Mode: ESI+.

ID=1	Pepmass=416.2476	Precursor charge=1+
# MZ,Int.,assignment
86.0969,4,
87.0445,6,C4H7O2+
89.0602,100,C4H9O2+
90.0637,5,
95.0163,5,
99.0443,5,C5H7O2+
109.0652,5,C7H9O+
133.0860,74,C6H13O3+
134.0894,6,
145.0675,8,
147.0471,11,
167.0702,63,C9H11O3+
168.0741,6,
173.0596,12,C11H9O2+
177.1121,25,C8H17O4+
181.0494,25,C9H9O4+
189.0930,5,
205.0887,4,
205.1098,8,
233.0807,8,
235.0971,5,
371.2278,25,C16H35O9+ loss of CH3NO
372.2301,6,
387.1446,7,
399.2247,8,
-> Ion C17H38NO10+, likely [M+NH4]+ of C17H34O10; structure open. Retention 2.3 min.
Ranked candidates for C17H34O10 [M+NH4]+: O=C(O)CCOCCOCCOCCOCCOCCOCCOCCO 0.17; O=COCCOCCOCCOCCOCCOCCOCCOCCO (in silico) 0.08; something else 0.75

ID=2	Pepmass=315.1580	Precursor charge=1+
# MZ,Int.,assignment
81.0704,9,C6H9+
86.0969,8,
87.0453,8,
87.0508,5,
89.0602,7,
95.0496,8,C6H7O+
99.0444,10,C5H7O2+
101.0600,9,C5H9O2+
102.0916,10,
107.0493,9,C7H7O+
107.0858,6,C8H11+
109.0648,7,C7H9O+
111.0442,9,C6H7O2+
115.0392,5,C5H7O3+
123.0442,6,C7H7O2+
123.1168,6,C9H15+
129.0548,7,C6H9O3+
131.0491,11,C9H7O+
133.0648,6,C9H9O+
135.0804,6,C9H11O+
137.0597,10,C8H9O2+
149.0597,13,C9H9O2+
151.0753,8,C9H11O2+
161.0959,7,C11H13O+
199.0757,10,C13H11O2+
211.0751,71,C14H11O2+
212.0786,12,
225.0907,29,C15H13O2+ loss of C4H10O2
226.0939,7,
237.0907,24,C16H13O2+ loss of C3H10O2
238.0945,7,
241.0859,8,C15H13O3+ loss of C4H10O
279.1375,100,C19H19O2+ loss of 2 H2O
280.1406,26,
281.1439,7,
297.1477,6,C19H21O3+ loss of H2O
-> [M+H]+ of C19H22O4; a weak lead is Oc1ccc2cc1Oc1ccc(cc1)CCC(O)CC(O)CC2 or something close to it. Retention 2.4 min.
Ranked candidates for C19H22O4 [M+H]+: Oc1ccc2cc1Oc1ccc(cc1)CCC(O)CC(O)CC2 0.32; Oc1ccc2cc1Oc1ccc(cc1)CCCCC(O)C(O)C2 (in silico) 0.04; Oc1ccc2cc1Oc1ccc(cc1)C(O)CCCC(O)CC2 0.04; Oc1ccc2cc1Oc1ccc(cc1)C(O)CC(O)CCCC2 0.03; something else 0.57

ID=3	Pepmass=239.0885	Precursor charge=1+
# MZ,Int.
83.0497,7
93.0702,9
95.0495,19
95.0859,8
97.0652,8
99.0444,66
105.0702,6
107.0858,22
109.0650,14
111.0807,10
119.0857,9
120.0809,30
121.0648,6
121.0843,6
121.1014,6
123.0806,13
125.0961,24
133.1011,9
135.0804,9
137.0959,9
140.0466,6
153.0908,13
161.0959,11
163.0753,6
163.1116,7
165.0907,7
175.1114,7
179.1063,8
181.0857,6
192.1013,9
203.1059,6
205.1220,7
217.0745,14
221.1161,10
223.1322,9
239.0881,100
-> Low-mass fragments fit 137.0959 C9H13O+, 120.0809 C8H10N+, 111.0807 C7H11O+, 109.0650 C7H9O+, 107.0858 C8H11+, 99.0444 C5H7O2+, 97.0652 C6H9O+, 95.0859 C7H11+, 95.0495 C6H7O+, 93.0702 C7H9+, 83.0497 C5H7O+. Often a marker: 120.0809 (phenylalanine immonium); isomers are possible. No formula scored well. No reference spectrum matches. Retention 2.4 min.

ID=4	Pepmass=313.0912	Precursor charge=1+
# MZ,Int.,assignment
81.0340,8,C5H5O+
85.0289,5,C4H5O2+
95.0496,4,C6H7O+
99.0444,5,C5H7O2+
107.0857,5,C8H11+
109.0287,5,C6H5O2+
109.0651,5,C7H9O+
111.0442,4,C6H7O2+
125.0598,9,C7H9O2+
149.0598,4,C9H9O2+
151.0389,100,C8H7O3+
152.0423,10,
169.0493,7,C8H9O4+
209.1167,12,
211.0751,29,
225.0908,12,
235.0753,4,
237.0907,21,
238.0944,4,
249.0901,6,
251.1064,4,
259.1111,6,
277.1216,12,
279.1375,19,
295.0807,7,C14H15O7+ loss of H2O
295.1368,6,
-> Best ion formula, uncertain: C14H17O8+. Retention 2.4 min.

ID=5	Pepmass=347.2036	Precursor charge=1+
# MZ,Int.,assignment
81.0703,3,C6H9+
86.0607,2,
89.0602,5,C4H9O2+
93.0705,3,C7H9+
95.0496,3,C6H7O+
95.0859,3,C7H11+
97.0650,3,C6H9O+
99.0444,5,C5H7O2+
107.0859,4,C8H11+
109.0652,3,C7H9O+
111.0807,3,C7H11O+
119.0856,2,C9H11+
121.0663,3,
123.0441,6,C7H7O2+
123.0804,3,
125.0600,3,C7H9O2+
125.0963,3,
135.0803,3,C9H11O+
137.0598,4,C8H9O2+
139.0402,3,
147.0443,3,
149.0960,3,C10H13O+
151.0390,10,
151.0751,3,C9H11O2+
167.0706,4,C9H11O3+
175.0753,3,
177.0546,3,
181.0493,5,
181.0855,3,C10H13O3+
195.0651,2,
207.0648,3,
209.1166,4,C12H17O3+
211.0757,5,
212.0785,7,
226.0939,2,
347.2036,100,C15H32NaO7+ (precursor)
-> Best ion formula, uncertain: C15H32NaO7+. Another ion of the same compound would help confirm this. Retention 2.4 min.

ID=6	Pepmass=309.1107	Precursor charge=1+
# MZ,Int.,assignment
93.0703,8,C7H9+
95.0496,8,C6H7O+
95.0859,9,C7H11+
97.0651,6,C6H9O+
99.0444,14,C5H7O2+
107.0858,7,C8H11+
109.0651,11,C7H9O+
109.1015,7,
119.0857,6,C9H11+
121.1012,6,
123.0805,13,
125.0598,6,C7H9O2+
125.0961,12,
127.1117,7,
133.1011,6,
135.0803,8,C9H11O+
139.0501,13,
149.0961,8,
151.0752,6,C9H11O2+
153.0909,6,
163.1117,6,
165.0909,7,
181.0496,11,C9H9O4+
189.1272,6,
205.1222,6,
211.0751,100,C14H11O2+ loss of C5H6O2
212.0783,16,
225.0908,35,C15H13O2+ loss of C4H4O2
226.0943,6,
237.0905,14,C16H13O2+ loss of C3H4O2
245.0956,7,C18H13O+ loss of CH2O2 + H2O
249.0903,8,C17H13O2+ loss of C2H4O2
249.1459,7,
263.1062,22,C18H15O2+ loss of CH2O2
273.0903,7,C19H13O2+ loss of 2 H2O
291.1010,17,C19H15O3+ loss of H2O
-> Best ion formula, uncertain: C19H17O4+. Retention 2.4 min.
Ranked candidates for C19H16O4 [M+H]+: O=C1C=Cc2ccc(O)c(c2)-c2cc(ccc2O)CCC(=O)C1 (in silico) 0.07; O=C1C=CC(=O)Cc2ccc(O)c(c2)-c2cc(ccc2O)CC1 (in silico) 0.04; something else 0.89

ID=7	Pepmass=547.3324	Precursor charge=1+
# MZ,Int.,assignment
87.0445,11,C4H7O2+
89.0602,100,C4H9O2+
90.0634,5,
133.0859,58,C6H13O3+
134.0892,5,
177.1119,14,C8H17O4+
-> Likely dodecaethylene glycol, OCCOCCOCCOCCOCCOCCOCCOCCOCCOCCOCCOCCO (C24H50O13, [M+H]+). Likely class: Organooxygen compounds. Retention 2.4 min.
Ranked candidates for C24H50O13 [M+H]+: dodecaethylene glycol, OCCOCCOCCOCCOCCOCCOCCOCCOCCOCCOCCOCCO 0.84; something else 0.16

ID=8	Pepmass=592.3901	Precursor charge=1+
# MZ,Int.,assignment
87.0445,12,C4H7O2+
89.0601,100,C4H9O2+
90.0634,5,
131.0702,5,C6H11O3+
133.0859,77,C6H13O3+
134.0892,7,
177.1119,25,C8H17O4+
221.1382,4,C10H21O5+
547.3315,10,C24H51O13+ loss of C2H7N
548.3356,4,
592.3893,10,C26H58NO13+ (precursor)
-> Ion C26H58NO13+, likely [M+NH4]+ of C26H54O13; structure open. Likely class: Organooxygen compounds. Retention 2.4 min.
Ranked candidates for C26H54O13 [M+NH4]+: CCOCCOCCOCCOCCOCCOCCOCCOCCOCCOCCOCCOCCO 0.43; OCCOCCOCCOCCOCCOCCCCOCCOCCOCCOCCOCCOCCO 0.05; something else 0.52

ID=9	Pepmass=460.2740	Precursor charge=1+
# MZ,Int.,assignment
87.0445,7,C4H7O2+
89.0602,100,C4H9O2+
90.0635,6,
102.0917,12,
133.0859,73,C6H13O3+
134.0894,6,
147.0471,11,
177.1120,24,C8H17O4+
181.0494,50,C9H9O4+
205.1064,9,C9H17O5+
415.2530,17,C18H39O10+ loss of CH3NO
443.2468,7,
-> Ion C19H42NO11+, likely [M+NH4]+ of C19H38O11; structure open. Likely class: Carboxylic acids and derivatives. Retention 2.5 min.
Ranked candidates for C19H38O11 [M+NH4]+: O=COCCOCCOCCOCCOCCOCCOCCOCCOCCO (in silico) 0.18; O=C(O)CCOCCOCCOCCOCCOCCOCCOCCOCCO 0.12; something else 0.70

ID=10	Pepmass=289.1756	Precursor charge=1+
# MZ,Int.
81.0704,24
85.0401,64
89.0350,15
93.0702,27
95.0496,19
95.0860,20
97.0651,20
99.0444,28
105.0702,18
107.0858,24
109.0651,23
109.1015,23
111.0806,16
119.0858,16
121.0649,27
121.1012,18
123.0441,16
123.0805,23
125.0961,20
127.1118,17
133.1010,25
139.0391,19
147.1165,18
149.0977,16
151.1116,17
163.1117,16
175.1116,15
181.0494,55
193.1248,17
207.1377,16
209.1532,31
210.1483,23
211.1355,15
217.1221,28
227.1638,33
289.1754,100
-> Low-mass fragments fit 163.1117 C11H15O+, 151.1116 C10H15O+, 147.1165 C11H15+, 139.0391 C7H7O3+, 133.1010 C10H13+, 127.1118 C8H15O+, 123.0441 C7H7O2+, 121.1012 C9H13+, 121.0649 C8H9O+, 119.0858 C9H11+, 111.0806 C7H11O+, 109.1015 C8H13+, 109.0651 C7H9O+, 107.0858 C8H11+, 105.0702 C8H9+, 99.0444 C5H7O2+, 97.0651 C6H9O+, 95.0860 C7H11+, 95.0496 C6H7O+, 93.0702 C7H9+, 85.0401 C3H5N2O+, 81.0704 C6H9+. No formula scored well. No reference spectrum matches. Retention 2.5 min.

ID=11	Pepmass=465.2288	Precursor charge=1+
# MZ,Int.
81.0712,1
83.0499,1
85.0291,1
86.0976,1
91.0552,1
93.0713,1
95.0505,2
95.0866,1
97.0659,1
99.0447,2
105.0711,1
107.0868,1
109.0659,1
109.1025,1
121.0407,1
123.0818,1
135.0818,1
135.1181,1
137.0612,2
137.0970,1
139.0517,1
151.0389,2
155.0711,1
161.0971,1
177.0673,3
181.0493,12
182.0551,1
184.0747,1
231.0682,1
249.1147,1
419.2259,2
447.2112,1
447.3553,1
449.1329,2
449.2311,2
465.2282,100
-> Low-mass fragments fit 99.0447 C5H7O2+, 85.0291 C4H5O2+. No formula scored well. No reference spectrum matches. Retention 2.5 min.

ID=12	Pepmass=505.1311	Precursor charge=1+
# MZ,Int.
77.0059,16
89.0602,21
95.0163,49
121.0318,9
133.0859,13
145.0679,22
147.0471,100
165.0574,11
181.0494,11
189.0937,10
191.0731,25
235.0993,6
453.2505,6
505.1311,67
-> The ion is C22H26NaO12+. Some main peaks are unassigned, so the spectrum may be mixed. Retention 2.5 min.

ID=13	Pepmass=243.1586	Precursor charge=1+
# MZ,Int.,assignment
79.0547,12,C6H7+
81.0704,19,C6H9+
83.0496,13,C5H7O+
83.0860,16,C6H11+
85.0653,24,C5H9O+
93.0703,12,C7H9+
95.0495,12,C6H7O+
95.0859,13,C7H11+
97.0651,10,C6H9O+
97.1015,52,C7H13+
99.0444,25,C5H7O2+
101.0600,18,C5H9O2+
107.0858,58,C8H11+
109.0651,15,C7H9O+
109.1013,10,C8H13+
111.0806,11,C7H11O+
119.0856,11,C9H11+
121.1014,9,C9H13+
123.0805,19,
125.0961,100,
129.0546,11,C6H9O3+
133.1010,9,C10H13+
135.0805,8,
137.0960,9,C9H13O+
143.1065,47,C8H15O2+
147.0803,13,C10H11O+ loss of C3H12O3
149.0961,10,C10H13O+ loss of C3H10O3
153.0908,10,C9H13O2+ loss of C4H10O2
161.0960,17,C11H13O+ loss of C2H10O3
165.0910,12,C10H13O2+ loss of C3H10O2
179.1065,22,C11H15O2+ loss of C2H8O2
183.1014,29,C10H15O3+ loss of C3H8O
189.1125,37,C9H17O4+ loss of C4H6
207.1014,52,
207.1369,12,
227.1255,12,
-> Ion C13H23O4+, likely [M+H]+ of C13H22O4; structure open. Retention 2.5 min.

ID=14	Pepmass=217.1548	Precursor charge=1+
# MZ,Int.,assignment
79.0547,9,C6H7+
81.0704,7,C6H9+
83.0496,8,C5H7O+
85.0401,56,C3H5N2O+
87.0557,38,C3H7N2O+
93.0702,8,C7H9+
95.0859,20,C7H11+
97.1015,5,C7H13+
99.0807,26,C6H11O+
103.0504,7,C3H7N2O2+
107.0858,11,C8H11+
111.0442,6,C6H7O2+
113.0962,9,C7H13O+
114.1279,28,C7H16N+
117.0653,6,C4H9N2O2+
121.1012,6,C9H13+ loss of CH8N2O3
124.1121,8,C8H14N+ loss of C2H7NO3
125.0962,14,
129.0698,6,
131.0855,9,
139.1115,20,C9H15O+ loss of CH6N2O2
142.1225,67,C8H16NO+ loss of C2H5NO2
143.1259,7,
155.0701,6,
156.1381,8,C9H18NO+ loss of CH3NO2
157.0648,5,
157.1020,9,
157.1221,31,C9H17O2+ loss of CH4N2O
159.0802,11,
168.1017,10,C9H14NO2+ loss of CH7NO
173.0806,7,
174.0674,14,
185.1282,8,C9H17N2O2+ loss of CH4O
189.0908,37,
201.0909,14,
217.1544,100,C10H21N2O3+ (precursor)
-> Best ion formula, uncertain: C10H21N2O3+. Retention 2.5 min.

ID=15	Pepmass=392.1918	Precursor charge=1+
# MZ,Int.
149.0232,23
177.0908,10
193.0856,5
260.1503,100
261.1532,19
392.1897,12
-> Reads as magnesium adduct ion (MgC16H33N2O5Cl+). Retention 2.6 min.

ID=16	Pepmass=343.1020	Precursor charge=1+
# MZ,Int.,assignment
81.0340,7,C5H5O+
109.0286,4,C6H5O2+
137.0596,12,C8H9O2+
140.0466,6,
155.0701,5,C8H11O3+
163.0751,6,C10H11O2+
181.0493,100,C9H9O4+
182.0527,12,
199.0598,4,C9H11O5+
325.0911,7,C15H17O8+ loss of H2O
-> [M+H-H2O]+ of C15H20O10; a weak lead is COc1cc(C(=O)OCC2OC(O)C(O)C(O)C2O)cc(OC)c1O or something close to it. Likely class: Tannins. Retention 2.6 min.
Ranked candidates for C15H20O10 [M+H-H2O]+: COc1cc(C(=O)OCC2OC(O)C(O)C(O)C2O)cc(OC)c1O 0.58; Benzoic acid + 1O, 2MeO, O-Hex, COc1cc(C(=O)OC2OC(CO)C(O)C(O)C2O)cc(OC)c1O 0.05; something else 0.37

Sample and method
Source given for the study: environmental samples
Acquired on: Q-Exactive
Preparation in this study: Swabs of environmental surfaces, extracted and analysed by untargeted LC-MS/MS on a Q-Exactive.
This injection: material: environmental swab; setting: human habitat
Dataset: MS Human Habitat Group 2
